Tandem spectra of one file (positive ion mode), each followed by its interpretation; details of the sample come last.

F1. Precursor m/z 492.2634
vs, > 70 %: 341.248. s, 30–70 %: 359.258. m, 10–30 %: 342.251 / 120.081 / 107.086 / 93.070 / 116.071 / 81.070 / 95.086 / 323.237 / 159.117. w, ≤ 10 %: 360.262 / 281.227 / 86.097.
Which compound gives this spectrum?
Ion C23H42NO8S+, likely [M+NH4]+ of C23H38O8S; structure open. RT 203 s.

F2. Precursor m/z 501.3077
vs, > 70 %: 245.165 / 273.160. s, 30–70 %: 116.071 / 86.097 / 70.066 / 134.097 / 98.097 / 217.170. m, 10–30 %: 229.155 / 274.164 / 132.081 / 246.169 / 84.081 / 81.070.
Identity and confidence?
Ion C27H41N4O5+, likely [M+H]+ of C27H40N4O5; structure open. (p = 0.78). RT 203 s.

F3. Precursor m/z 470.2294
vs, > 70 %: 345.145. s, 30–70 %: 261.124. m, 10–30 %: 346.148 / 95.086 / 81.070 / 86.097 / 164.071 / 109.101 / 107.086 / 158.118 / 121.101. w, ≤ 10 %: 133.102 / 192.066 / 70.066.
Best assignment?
Ion formula probably C25H32N3O6+. (p = 0.56). RT 205 s.
Chance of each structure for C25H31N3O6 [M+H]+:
CC12CCC(=NOc3ccc([N+](=O)[O-])cc3[N+](=O)[O-])C=C1CCC1C2CCC2(C)C(O)CCC12, p=0.19
none of these, p=0.81

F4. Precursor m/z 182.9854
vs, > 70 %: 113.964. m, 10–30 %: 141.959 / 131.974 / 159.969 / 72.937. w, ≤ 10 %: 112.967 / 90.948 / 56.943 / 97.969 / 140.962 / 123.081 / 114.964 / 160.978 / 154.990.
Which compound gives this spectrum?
Likely inorganic or metal-containing ion. (p = 0.80). RT 206 s.

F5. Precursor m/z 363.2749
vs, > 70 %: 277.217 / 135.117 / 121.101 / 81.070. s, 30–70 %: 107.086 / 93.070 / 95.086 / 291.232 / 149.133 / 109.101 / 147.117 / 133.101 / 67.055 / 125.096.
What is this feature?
Small ions: 149.133 C11H17+, 147.117 C11H15+, 135.117 C10H15+, 109.101 C8H13+, 107.086 C8H11+, 95.086 C7H11+, 93.070 C7H9+, 81.070 C6H9+. RT 206 s.

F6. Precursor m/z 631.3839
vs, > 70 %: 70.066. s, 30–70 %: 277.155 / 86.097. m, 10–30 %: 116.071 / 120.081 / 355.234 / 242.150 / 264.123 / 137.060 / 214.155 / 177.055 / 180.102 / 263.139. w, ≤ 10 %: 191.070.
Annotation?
Small ions: 137.060 C8H9O2+, 120.081 C8H10N+, 116.071 C5H10NO2+, 86.097 C5H12N+, 70.066 C4H8N+. Often a marker: 120.081 (phenylalanine immonium), 70.066 (proline immonium); isomers are possible. RT 207 s.

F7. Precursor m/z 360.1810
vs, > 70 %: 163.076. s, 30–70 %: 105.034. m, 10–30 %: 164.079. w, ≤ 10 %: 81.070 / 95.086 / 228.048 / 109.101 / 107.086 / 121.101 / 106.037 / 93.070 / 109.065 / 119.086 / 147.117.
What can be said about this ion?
[M+NH4]+ of C20H22O5; best candidate, uncertain: Di(propylene glycol) dibenzoate, CC(COCC(C)OC(=O)c1ccccc1)OC(=O)c1ccccc1. Class: Benzene and substituted derivatives. (p = 0.60). RT 207 s.
Chance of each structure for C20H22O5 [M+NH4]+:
Di(propylene glycol) dibenzoate, CC(COCC(C)OC(=O)c1ccccc1)OC(=O)c1ccccc1, p=0.60
2-(2-benzoyloxypropoxy)propyl benzoate, CC(COC(=O)c1ccccc1)OCC(C)OC(=O)c1ccccc1, p=0.14
2-(1-benzoyloxypropan-2-yloxy)propyl benzoate, CC(COC(=O)c1ccccc1)OC(C)COC(=O)c1ccccc1, p=0.06
3-(3-benzoyloxypropoxy)propyl benzoate, O=C(OCCCOCCCOC(=O)c1ccccc1)c1ccccc1, p=0.04
none of these, p=0.16

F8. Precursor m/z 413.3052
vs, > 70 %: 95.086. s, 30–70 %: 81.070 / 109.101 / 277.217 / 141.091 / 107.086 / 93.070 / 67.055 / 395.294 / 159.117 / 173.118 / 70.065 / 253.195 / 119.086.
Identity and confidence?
Neutral losses: H2O to 395.294. Small ions: 159.117 C12H15+, 141.091 C8H13O2+, 109.101 C8H13+, 107.086 C8H11+, 95.086 C7H11+, 93.070 C7H9+, 81.070 C6H9+, 67.055 C5H7+. RT 208 s.

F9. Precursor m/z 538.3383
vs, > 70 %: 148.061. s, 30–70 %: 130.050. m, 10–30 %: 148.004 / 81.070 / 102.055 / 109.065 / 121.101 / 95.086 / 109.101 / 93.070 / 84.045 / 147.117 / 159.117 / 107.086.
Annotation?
[M+H]+ of C29H47NO8; a weak lead is Glu-CA, CC(CCC(=O)NC(CCC(=O)O)C(=O)O)C1CCC2C3C(O)CC4CC(O)CCC4(C)C3CC(O)C12C or something close to it. Class: Steroids and steroid derivatives. (p = 0.51). RT 208 s.

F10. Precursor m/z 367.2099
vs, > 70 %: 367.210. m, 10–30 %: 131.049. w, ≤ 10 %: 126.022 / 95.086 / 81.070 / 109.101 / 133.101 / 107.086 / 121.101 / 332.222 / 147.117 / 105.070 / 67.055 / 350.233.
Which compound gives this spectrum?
Ion formula probably C18H32NaO6+. (p = 0.50). RT 210 s.

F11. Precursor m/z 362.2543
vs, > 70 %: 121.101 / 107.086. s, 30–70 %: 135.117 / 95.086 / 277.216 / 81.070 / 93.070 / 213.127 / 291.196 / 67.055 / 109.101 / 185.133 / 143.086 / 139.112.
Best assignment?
Ion C18H36NO6+, likely [M+NH4]+ of C18H32O6; structure open. (p = 0.85). RT 210 s.
Chance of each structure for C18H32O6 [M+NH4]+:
FA 18:2+4O, CCC(O)C1CC(O)C(C=CC(O)CCCCCCCC(=O)O)O1, p=0.05
delta10-13-PhytoF, CCC1OC(C(O)C=CC(O)CCCCCCCC(=O)O)CC1O, p=0.05
delta14-10-PhytoF, CCC(O)C=CC1OC(C(O)CCCCCCCC(=O)O)CC1O, p=0.03
none of these, p=0.87

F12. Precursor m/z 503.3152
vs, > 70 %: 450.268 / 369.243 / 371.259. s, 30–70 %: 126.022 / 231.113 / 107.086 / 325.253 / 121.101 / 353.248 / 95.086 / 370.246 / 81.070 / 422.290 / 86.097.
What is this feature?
Ion formula probably C25H47N2O6S+. Class: Steroids and steroid derivatives. (p = 0.70). RT 210 s.

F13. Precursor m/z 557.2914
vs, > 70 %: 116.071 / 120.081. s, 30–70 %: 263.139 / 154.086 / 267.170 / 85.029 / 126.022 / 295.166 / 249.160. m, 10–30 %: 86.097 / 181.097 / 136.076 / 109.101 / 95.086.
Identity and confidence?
Small ions: 154.086 C8H12NO2+, 136.076 C8H10NO+, 120.081 C8H10N+, 116.071 C5H10NO2+, 109.101 C8H13+, 95.086 C7H11+, 86.097 C5H12N+, 85.029 C4H5O2+. Often a marker: 136.076 (tyrosine immonium), 120.081 (phenylalanine immonium), 86.097 (leucine or isoleucine immonium); isomers are possible. Formula candidates: C23H45N2O13+ (94% of fragment height). RT 211 s.

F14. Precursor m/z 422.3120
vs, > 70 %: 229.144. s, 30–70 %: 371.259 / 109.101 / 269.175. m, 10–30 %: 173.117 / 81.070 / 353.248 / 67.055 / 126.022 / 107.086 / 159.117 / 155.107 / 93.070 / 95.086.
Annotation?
Tentatively the lipid MG 18:1;O3 (C21H40O7, [M+NH4]+). (p = 0.70). RT 211 s.

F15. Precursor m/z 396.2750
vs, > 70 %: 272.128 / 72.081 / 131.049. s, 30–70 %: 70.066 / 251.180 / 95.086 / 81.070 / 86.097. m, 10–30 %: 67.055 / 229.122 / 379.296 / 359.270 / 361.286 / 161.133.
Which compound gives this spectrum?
Ion formula C22H38NO5+; adduct and structure open. (p = 0.91). RT 213 s.

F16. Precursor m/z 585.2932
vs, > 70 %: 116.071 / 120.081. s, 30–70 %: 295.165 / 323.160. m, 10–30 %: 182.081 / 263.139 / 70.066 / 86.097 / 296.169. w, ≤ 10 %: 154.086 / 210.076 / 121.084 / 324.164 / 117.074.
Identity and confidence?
Ion C30H41N4O8+, likely [M+H]+ of C30H40N4O8; structure open. Class: Carboxylic acids and derivatives. (p = 0.87). RT 213 s.

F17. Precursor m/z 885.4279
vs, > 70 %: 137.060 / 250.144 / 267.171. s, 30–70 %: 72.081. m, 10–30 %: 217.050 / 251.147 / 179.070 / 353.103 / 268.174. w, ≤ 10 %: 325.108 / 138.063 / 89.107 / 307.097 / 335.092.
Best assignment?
Small ions: 137.060 C8H9O2+, 89.107 C4H13N2+, 72.081 C4H10N+. RT 213 s.

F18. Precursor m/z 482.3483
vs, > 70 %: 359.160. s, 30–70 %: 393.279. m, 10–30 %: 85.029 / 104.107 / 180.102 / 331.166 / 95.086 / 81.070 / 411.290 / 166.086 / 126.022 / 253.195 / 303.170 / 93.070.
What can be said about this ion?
Ion formula probably C27H48NO6+. (p = 0.59). RT 213 s.

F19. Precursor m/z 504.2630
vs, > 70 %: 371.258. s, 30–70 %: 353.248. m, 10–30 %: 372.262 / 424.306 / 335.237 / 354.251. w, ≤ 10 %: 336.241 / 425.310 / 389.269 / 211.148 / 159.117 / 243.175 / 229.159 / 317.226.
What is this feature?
Neutral losses: SO3 to 424.306. Ion C24H42NO8S+, likely [M+NH4]+ of C24H38O8S; structure open. RT 214 s.

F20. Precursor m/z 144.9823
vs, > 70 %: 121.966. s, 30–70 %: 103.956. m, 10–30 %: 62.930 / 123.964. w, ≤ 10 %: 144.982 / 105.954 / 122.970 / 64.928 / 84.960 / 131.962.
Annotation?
Likely inorganic or metal-containing ion. (p = 0.80). RT 214 s.

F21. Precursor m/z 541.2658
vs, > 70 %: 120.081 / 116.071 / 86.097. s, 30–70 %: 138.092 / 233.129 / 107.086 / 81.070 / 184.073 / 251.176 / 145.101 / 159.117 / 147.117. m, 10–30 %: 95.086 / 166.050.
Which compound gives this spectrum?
Small ions: 159.117 C12H15+, 145.101 C11H13+, 138.092 C8H12NO+, 120.081 C8H10N+, 116.071 C5H10NO2+, 107.086 C8H11+, 86.097 C5H12N+, 81.070 C6H9+. Often a marker: 120.081 (phenylalanine immonium); isomers are possible. Formula candidates: C28H37N4O7+ (100% of fragment height). RT 214 s.

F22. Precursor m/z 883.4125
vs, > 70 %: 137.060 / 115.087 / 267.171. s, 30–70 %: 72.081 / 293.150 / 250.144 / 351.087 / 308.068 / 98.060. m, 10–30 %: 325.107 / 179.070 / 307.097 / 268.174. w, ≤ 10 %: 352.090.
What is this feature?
Small ions: 137.060 C8H9O2+, 115.087 C5H11N2O+, 98.060 C5H8NO+, 72.081 C4H10N+. RT 215 s.

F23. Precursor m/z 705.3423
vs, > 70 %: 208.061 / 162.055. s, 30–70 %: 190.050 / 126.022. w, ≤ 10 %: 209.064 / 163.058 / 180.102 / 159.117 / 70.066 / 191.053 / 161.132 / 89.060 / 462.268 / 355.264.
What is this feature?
Formula candidates: C36H53N2O10S+ (91% of fragment height). RT 216 s.

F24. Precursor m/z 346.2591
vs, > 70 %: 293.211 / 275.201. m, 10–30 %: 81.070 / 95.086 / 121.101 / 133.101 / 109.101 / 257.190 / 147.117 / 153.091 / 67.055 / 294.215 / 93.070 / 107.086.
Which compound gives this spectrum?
Tentatively the lipid FA 18:2;O3 (C18H32O5, [M+NH4]+). (p = 0.69). RT 216 s.

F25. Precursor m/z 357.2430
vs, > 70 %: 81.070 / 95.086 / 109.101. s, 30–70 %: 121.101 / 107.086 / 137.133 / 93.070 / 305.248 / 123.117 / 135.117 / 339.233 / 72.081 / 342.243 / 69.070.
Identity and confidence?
Neutral losses: H2O to 339.233. Ion formula probably C20H34FO4+. (p = 0.71). RT 216 s.

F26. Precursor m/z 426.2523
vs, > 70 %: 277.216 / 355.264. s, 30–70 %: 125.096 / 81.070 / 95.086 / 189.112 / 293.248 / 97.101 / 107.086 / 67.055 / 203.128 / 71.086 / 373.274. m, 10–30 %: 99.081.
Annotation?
Small ions: 125.096 C8H13O+, 107.086 C8H11+, 99.081 C6H11O+, 97.101 C7H13+, 95.086 C7H11+, 81.070 C6H9+, 71.086 C5H11+, 67.055 C5H7+. RT 217 s.

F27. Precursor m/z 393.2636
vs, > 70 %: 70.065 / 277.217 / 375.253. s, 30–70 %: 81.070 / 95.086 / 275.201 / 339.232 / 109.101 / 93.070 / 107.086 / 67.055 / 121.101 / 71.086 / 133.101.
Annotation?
Neutral losses: H2O to 375.253, 3 H2O to 339.232. Small ions: 109.101 C8H13+, 107.086 C8H11+, 95.086 C7H11+, 93.070 C7H9+, 81.070 C6H9+, 71.086 C5H11+, 70.065 C4H8N+, 67.055 C5H7+. Often a marker: 70.065 (proline immonium); isomers are possible. RT 218 s.

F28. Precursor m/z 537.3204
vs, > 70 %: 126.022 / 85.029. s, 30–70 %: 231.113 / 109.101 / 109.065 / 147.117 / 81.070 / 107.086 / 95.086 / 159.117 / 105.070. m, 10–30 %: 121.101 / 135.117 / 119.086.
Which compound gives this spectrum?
Ion C25H49N2O8S+, likely [M+H]+ of C25H48N2O8S; structure open. Class: Fatty Acyls. A better scan would help confirm this. (p = 0.92). RT 218 s.
Chance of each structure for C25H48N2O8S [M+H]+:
C[N+](C)(C)CC(CC(=O)[O-])OC(=O)CCCCCCCCCCCCCCC(=O)NCCS(=O)(=O)O (in silico), p=0.19
none of these, p=0.81

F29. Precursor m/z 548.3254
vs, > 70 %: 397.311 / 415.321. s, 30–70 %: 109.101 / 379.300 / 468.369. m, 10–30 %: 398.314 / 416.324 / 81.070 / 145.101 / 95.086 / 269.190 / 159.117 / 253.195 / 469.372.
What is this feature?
Neutral losses: SO3 to 468.369. Ion formula C27H50NO8S+; adduct and structure open. RT 218 s.

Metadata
Source: Mus musculus
Instrument: Q Exactive
Study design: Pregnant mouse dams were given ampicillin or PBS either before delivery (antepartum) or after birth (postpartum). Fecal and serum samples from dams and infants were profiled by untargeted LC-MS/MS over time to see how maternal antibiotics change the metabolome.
Method: C18 positive mode DDA Q Exactive
Material: feces
Project: Maternal Infant Mouse Antibiotics
